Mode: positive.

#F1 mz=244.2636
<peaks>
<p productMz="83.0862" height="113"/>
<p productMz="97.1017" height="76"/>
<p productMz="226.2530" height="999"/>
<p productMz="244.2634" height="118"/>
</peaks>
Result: Tentatively the lipid SPB 15:0;O (C15H33NO, [M+H]+). (p = 0.59). Elutes at 576 s.
Peak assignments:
  83.0862 C6H11+
  97.1017 C7H13+
  226.2530 C15H32N+
  244.2634 C15H34NO+ (precursor)

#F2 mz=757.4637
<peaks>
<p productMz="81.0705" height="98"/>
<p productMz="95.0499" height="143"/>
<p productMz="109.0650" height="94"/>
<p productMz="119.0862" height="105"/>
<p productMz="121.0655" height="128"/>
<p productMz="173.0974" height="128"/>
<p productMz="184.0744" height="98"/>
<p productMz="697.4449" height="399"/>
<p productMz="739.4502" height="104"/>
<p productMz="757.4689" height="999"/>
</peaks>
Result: Best ion formula, uncertain: C42H65N2O10+. This scan alone may not settle the call. (p = 0.87). Elutes at 565 s.
Peak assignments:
  81.0705 C6H9+
  95.0499 C6H7O+
  109.0650 C7H9O+
  119.0862 C9H11+
  121.0655 C8H9O+
  173.0974 C12H13O+
  184.0744 C9H12O4+•
  697.4449 C40H61N2O8+
  757.4689 C42H65N2O10+ (precursor)

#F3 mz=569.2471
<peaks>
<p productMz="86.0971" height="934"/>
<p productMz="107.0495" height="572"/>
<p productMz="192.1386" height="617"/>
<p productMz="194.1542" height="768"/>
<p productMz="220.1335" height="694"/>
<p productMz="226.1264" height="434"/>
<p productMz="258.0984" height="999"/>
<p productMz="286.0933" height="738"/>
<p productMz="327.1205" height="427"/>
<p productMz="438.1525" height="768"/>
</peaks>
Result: Ion C26H41N4O6S2+, likely [M+H]+ of C26H40N4O6S2; structure open. (p = 0.78). Elutes at 564 s.
Peak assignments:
  86.0971 C5H12N+
  107.0495 C7H7O+
  192.1386 C12H18NO+
  194.1542 C12H20NO+
  220.1335 C13H18NO2+
  226.1264 C12H20NOS+
  286.0933 C13H20NO2S2+
  438.1525 C20H28N3O4S2+

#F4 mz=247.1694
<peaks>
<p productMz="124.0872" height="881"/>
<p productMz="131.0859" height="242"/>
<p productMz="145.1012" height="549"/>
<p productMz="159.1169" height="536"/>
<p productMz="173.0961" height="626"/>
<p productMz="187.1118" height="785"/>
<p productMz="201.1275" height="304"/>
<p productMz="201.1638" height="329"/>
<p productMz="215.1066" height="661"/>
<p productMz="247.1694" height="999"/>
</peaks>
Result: The ion is C16H23O2+. (p = 1.00). Elutes at 569 s.
Peak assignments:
  131.0859 C10H11+
  145.1012 C11H13+
  159.1169 C12H15+
  173.0961 C12H13O+
  187.1118 C13H15O+
  201.1275 C14H17O+
  201.1638 C15H21+
  247.1694 C16H23O2+ (precursor)

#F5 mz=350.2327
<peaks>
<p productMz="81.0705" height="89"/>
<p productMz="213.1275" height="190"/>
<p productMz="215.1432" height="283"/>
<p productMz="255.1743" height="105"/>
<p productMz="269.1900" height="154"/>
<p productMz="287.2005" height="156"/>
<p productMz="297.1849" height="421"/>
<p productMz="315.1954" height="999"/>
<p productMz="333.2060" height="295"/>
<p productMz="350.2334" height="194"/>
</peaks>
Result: Ion C20H32NO4+, likely [M+NH4]+ of C20H28O4; structure open. Elutes at 570 s.

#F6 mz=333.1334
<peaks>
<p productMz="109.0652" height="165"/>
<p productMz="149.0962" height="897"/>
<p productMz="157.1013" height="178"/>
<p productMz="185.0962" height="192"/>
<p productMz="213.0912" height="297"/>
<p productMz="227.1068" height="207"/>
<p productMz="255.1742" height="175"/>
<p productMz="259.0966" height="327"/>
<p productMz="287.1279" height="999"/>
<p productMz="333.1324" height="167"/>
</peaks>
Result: Ion C18H21O6+, likely [M+H]+ of C18H20O6; structure open. (p = 0.83). Elutes at 567 s.
Peak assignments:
  109.0652 C7H9O+
  149.0962 C10H13O+
  157.1013 C12H13+
  185.0962 C13H13O+
  213.0912 C14H13O2+
  227.1068 C15H15O2+
  259.0966 C15H15O4+
  333.1324 C18H21O6+ (precursor)

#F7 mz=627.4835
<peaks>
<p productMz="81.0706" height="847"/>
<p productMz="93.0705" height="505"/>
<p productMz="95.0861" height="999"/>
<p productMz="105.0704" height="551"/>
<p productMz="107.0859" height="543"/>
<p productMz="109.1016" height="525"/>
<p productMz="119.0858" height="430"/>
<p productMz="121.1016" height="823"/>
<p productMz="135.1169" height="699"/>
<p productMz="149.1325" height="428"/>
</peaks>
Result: Ion C36H67O8+, likely [M+H]+ of C36H66O8; structure open. (p = 0.83). Elutes at 572 s.
Peak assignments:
  81.0706 C6H9+
  93.0705 C7H9+
  95.0861 C7H11+
  105.0704 C8H9+
  107.0859 C8H11+
  109.1016 C8H13+
  119.0858 C9H11+
  121.1016 C9H13+
  135.1169 C10H15+
  149.1325 C11H17+

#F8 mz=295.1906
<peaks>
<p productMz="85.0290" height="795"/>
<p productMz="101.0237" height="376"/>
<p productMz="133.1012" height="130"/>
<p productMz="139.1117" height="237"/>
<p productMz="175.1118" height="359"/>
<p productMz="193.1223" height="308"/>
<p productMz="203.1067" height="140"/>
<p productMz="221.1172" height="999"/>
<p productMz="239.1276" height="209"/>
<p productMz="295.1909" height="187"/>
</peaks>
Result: Ion C17H27O4+, likely [M+H]+ of C17H26O4; structure open. (p = 0.87). Elutes at 575 s.
Peak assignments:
  85.0290 C4H5O2+
  101.0237 C4H5O3+
  133.1012 C10H13+
  139.1117 C9H15O+
  175.1118 C12H15O+
  193.1223 C12H17O2+
  221.1172 C13H17O3+
  295.1909 C17H27O4+ (precursor)

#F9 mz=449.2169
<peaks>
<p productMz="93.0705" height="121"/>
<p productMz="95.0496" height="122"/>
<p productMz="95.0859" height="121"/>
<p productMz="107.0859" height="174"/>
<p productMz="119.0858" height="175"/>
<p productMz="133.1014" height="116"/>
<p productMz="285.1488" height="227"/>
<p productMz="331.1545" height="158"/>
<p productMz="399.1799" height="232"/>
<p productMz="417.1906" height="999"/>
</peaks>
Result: Ion C24H33O8+, likely [M+H]+ of C24H32O8; structure open. (p = 0.84). Elutes at 564 s.
Peak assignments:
  93.0705 C7H9+
  95.0496 C6H7O+
  95.0859 C7H11+
  107.0859 C8H11+
  119.0858 C9H11+
  133.1014 C10H13+
  285.1488 C18H21O3+
  331.1545 C19H23O5+

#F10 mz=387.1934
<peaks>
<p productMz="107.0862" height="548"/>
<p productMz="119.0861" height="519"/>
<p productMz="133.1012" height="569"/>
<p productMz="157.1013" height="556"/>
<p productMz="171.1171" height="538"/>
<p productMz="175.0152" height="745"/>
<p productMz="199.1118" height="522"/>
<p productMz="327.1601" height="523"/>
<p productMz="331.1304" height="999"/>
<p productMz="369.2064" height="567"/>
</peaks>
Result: Ion C21H32KO4+, likely [M+K]+ of C21H32O4; structure open. This scan alone may not settle the call. (p = 0.82). Elutes at 574 s.
Peak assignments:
  107.0862 C8H11+
  119.0861 C9H11+
  133.1012 C10H13+
  157.1013 C12H13+
  171.1171 C13H15+
  199.1118 C14H15O+

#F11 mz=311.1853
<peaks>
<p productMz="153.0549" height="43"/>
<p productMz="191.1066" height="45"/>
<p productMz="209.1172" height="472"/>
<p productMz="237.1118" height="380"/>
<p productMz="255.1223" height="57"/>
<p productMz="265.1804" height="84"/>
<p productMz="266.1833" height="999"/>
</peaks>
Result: Best ion formula, uncertain: C17H27O5+. This scan alone may not settle the call. Some main peaks are unassigned, so the spectrum may be mixed. Elutes at 566 s.

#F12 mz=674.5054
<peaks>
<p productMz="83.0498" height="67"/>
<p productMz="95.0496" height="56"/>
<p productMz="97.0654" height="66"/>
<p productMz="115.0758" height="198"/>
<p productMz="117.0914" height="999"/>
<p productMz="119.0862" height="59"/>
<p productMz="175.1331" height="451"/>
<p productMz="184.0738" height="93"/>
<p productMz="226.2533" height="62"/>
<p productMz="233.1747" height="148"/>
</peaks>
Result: Tentatively PPG (11), CC(O)COC(C)COC(C)COC(C)COC(C)COC(C)COC(C)COC(C)COC(C)COC(C)COC(C)CO (C33H68O12, [M+NH4]+). Class: Organooxygen compounds. (p = 0.65). Elutes at 574 s.
Peak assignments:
  83.0498 C5H7O+
  95.0496 C6H7O+
  97.0654 C6H9O+
  115.0758 C6H11O2+
  117.0914 C6H13O2+
  119.0862 C9H11+
  175.1331 C9H19O3+
  226.2533 C15H32N+
  233.1747 C12H25O4+
Chance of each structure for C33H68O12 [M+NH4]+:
  0.65 PPG (11), CC(O)COC(C)COC(C)COC(C)COC(C)COC(C)COC(C)COC(C)COC(C)COC(C)COC(C)CO
  0.35 none of these

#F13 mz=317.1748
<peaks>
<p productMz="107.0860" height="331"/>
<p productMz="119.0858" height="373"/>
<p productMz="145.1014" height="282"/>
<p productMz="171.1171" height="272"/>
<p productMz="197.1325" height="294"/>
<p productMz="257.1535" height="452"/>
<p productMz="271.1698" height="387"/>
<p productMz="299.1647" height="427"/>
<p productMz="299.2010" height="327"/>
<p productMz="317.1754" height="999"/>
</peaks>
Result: The ion is C19H25O4+. (p = 1.00). Elutes at 577 s.
Peak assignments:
  107.0860 C8H11+
  119.0858 C9H11+
  145.1014 C11H13+
  171.1171 C13H15+
  197.1325 C15H17+
  271.1698 C18H23O2+
  299.1647 C19H23O3+
  317.1754 C19H25O4+ (precursor)

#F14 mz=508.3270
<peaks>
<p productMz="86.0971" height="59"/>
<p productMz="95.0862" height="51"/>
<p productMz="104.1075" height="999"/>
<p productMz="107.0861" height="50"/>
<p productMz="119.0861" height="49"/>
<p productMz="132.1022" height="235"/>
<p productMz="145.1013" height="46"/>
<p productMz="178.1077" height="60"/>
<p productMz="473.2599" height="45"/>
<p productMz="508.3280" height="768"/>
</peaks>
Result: Tentatively CCC=CCC=CCC=CCC=CCC=CCC(=O)OCC(O)COC(OCC[N+](C)(C)C)C(=O)[O-] or a related isomer (C28H45NO7, [M+H]+). (p = 0.64). Elutes at 566 s.
Peak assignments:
  86.0971 C5H12N+
  95.0862 C7H11+
  104.1075 C5H14NO+
  107.0861 C8H11+
  119.0861 C9H11+
  132.1022 C6H14NO2+
  145.1013 C11H13+
  178.1077 C7H16NO4+
  508.3280 C28H46NO7+ (precursor)
Chance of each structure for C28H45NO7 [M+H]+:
  0.64 CCC=CCC=CCC=CCC=CCC=CCC(=O)OCC(O)COC(OCC[N+](C)(C)C)C(=O)[O-]
  0.36 none of these

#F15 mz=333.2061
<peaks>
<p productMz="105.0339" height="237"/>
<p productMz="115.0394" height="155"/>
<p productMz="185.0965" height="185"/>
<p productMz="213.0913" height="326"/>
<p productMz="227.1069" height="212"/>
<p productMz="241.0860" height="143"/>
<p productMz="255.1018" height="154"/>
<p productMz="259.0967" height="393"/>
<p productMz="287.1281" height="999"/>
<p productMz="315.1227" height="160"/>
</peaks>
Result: Ion C20H29O4+, likely [M+H]+ of C20H28O4; structure open. Some main peaks are unassigned, so the spectrum may be mixed. Elutes at 566 s.

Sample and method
Source given for the study: environmental samples
Acquired on: Q Exactive
Preparation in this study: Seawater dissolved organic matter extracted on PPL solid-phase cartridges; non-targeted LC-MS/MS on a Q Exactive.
Extract: PPL solid-phase extraction
Setting: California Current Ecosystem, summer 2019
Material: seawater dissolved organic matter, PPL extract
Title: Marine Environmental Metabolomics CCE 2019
